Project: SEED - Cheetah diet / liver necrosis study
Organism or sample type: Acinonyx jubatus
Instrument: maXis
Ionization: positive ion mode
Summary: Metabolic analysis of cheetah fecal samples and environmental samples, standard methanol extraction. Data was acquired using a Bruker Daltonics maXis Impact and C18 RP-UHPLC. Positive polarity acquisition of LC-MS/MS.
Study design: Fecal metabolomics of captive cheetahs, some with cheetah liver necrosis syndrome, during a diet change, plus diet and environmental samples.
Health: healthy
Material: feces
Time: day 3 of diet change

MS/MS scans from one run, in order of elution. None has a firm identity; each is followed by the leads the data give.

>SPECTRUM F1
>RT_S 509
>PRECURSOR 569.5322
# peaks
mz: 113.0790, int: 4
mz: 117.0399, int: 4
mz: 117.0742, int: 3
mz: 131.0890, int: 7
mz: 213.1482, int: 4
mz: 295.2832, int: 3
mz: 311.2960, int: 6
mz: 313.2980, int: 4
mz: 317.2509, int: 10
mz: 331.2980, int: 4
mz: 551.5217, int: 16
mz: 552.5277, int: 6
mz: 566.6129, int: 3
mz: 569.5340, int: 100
Neutral losses: H2O to 551.5217. Tentative composition C39H69O2+. This scan alone may not settle the call.

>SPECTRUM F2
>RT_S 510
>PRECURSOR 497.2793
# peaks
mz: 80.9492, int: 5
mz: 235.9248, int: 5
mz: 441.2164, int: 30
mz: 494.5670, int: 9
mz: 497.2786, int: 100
Neutral losses: C4H8 to 441.2164. Tentative composition C32H37N2O3+. This scan alone may not settle the call.

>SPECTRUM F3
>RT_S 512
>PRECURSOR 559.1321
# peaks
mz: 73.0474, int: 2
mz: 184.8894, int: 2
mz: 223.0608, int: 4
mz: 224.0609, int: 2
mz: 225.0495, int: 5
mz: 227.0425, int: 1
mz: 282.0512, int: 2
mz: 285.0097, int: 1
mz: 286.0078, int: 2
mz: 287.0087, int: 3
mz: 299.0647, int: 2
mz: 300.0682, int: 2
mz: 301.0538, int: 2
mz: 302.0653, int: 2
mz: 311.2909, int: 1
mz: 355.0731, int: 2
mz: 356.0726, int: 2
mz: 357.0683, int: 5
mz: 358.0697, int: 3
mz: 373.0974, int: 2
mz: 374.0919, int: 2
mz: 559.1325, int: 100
Likely siloxane background ion. This scan alone may not settle the call. (p = 0.93)

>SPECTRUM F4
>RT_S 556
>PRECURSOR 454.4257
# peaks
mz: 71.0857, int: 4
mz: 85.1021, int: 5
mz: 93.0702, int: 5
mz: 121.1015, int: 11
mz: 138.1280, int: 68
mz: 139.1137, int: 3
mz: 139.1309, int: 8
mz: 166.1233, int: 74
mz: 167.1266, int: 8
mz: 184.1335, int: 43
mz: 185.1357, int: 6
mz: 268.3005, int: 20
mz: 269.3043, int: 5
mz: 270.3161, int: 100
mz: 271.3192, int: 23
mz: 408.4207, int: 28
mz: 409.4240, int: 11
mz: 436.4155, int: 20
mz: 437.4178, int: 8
Neutral losses: H2O to 436.4155, CH2O2 to 408.4207. [M+H]+ of C28H55NO3; a weak lead is 10-(octadecylamino)-10-oxodecanoic acid, CCCCCCCCCCCCCCCCCCNC(=O)CCCCCCCCC(=O)O or something close to it. Likely class: Fatty Acyls. (p = 0.69).
Possible structures for C28H55NO3 [M+H]+ (probability): 10-(octadecylamino)-10-oxodecanoic acid, CCCCCCCCCCCCCCCCCCNC(=O)CCCCCCCCC(=O)O: 0.69 | other: 0.31

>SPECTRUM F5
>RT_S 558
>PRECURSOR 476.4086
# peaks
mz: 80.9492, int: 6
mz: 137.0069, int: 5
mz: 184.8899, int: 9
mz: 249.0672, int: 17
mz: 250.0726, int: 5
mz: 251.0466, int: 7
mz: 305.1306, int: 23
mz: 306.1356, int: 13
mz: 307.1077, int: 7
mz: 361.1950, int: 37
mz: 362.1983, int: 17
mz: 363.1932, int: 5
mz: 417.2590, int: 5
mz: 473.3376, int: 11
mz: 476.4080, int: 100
Composition C28H55NNaO3+; not identified further. This ion alone may not settle the call.

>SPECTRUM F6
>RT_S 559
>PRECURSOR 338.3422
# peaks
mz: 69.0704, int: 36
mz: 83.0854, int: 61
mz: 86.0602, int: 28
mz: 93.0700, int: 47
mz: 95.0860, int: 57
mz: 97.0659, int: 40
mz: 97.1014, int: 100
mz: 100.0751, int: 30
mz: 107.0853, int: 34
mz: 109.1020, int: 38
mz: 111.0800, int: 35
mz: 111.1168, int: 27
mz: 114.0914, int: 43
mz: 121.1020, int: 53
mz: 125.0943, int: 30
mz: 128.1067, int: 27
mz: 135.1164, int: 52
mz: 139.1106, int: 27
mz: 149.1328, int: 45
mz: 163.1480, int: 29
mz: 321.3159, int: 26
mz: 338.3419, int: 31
Neutral losses: NH3 to 321.3159. Likely formula C22H43NO ([M+H]+, ion C22H44NO+). Likely class: Fatty Acyls. (p = 0.96)

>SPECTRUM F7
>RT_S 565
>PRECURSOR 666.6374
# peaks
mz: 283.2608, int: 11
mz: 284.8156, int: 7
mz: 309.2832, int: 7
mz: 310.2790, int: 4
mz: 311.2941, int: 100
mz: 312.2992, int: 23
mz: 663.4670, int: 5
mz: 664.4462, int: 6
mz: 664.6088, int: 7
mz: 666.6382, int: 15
Likely siloxane background ion. This scan alone may not settle the call. (p = 0.93)

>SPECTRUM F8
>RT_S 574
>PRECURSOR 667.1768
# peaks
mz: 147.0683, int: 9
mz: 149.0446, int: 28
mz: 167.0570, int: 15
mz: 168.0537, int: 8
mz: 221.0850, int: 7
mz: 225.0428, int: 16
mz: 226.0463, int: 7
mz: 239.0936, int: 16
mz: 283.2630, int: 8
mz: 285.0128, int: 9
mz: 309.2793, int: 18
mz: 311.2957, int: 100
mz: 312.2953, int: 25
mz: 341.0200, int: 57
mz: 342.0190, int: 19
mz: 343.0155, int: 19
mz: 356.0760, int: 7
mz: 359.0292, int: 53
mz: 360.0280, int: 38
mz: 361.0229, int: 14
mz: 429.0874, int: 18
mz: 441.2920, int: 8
Likely siloxane background ion. (p = 0.95)
